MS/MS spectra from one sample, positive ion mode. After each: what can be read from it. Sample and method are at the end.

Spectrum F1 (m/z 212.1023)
68.0522 [2],
81.0452 [2],
95.0613 [24],
96.0686 [55],
97.0742 [4],
107.0608 [9] C6H7N2+,
109.0764 [100] C6H9N2+,
110.0803 [7],
124.0863 [11] C6H10N3+,
126.1027 [15] C6H12N3+,
135.0554 [13] C7H7N2O+,
150.1056 [4],
153.0667 [45],
154.0667 [2],
166.0966 [14] C8H12N3O+,
168.1133 [7] C8H14N3O+,
170.0932 [13],
212.1024 [16] C9H14N3O3+ precursor
Annotation: [M+H]+ of C9H13N3O3, probably N-Acetyl-3-methylhistidine, CC(=O)NC(Cc1cncn1C)C(=O)O. Class: Carboxylic acids and derivatives. (p = 0.78). RT = 13 s.
Chance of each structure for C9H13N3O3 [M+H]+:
  N-Acetyl-3-methylhistidine, CC(=O)NC(Cc1cncn1C)C(=O)O, p=0.78
  N-Acetyl-1-methyl-histidine, CC(=O)NC(Cc1cn(C)cn1)C(=O)O, p=0.03
  none of these, p=0.19

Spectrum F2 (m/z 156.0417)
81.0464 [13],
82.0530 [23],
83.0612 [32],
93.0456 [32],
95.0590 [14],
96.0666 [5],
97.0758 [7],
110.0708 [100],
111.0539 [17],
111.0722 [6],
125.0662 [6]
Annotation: No formula scored well. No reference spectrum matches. RT = 15 s

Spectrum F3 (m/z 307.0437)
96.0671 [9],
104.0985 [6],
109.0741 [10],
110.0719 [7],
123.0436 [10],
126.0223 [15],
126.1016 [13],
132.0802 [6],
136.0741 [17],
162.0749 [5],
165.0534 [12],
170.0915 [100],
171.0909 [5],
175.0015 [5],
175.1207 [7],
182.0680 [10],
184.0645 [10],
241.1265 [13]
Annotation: Fragments with one fitting formula: 170.0915 C7H12N3O2+, 126.1016 C6H12N3+. No formula scored well. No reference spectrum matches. RT = 17 s

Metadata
Source given for the study: food metagenome
Mass spectrometer: maXis
This injection: setting: solid material, frozen; method: C18 reverse phase UHPLC, ESI positive, Bruker maXis impact HD; material: Trout_raw; extract: ethanol-water (19:1)
Data set: GFOP - Food - Beverage - Data set 1
Tags: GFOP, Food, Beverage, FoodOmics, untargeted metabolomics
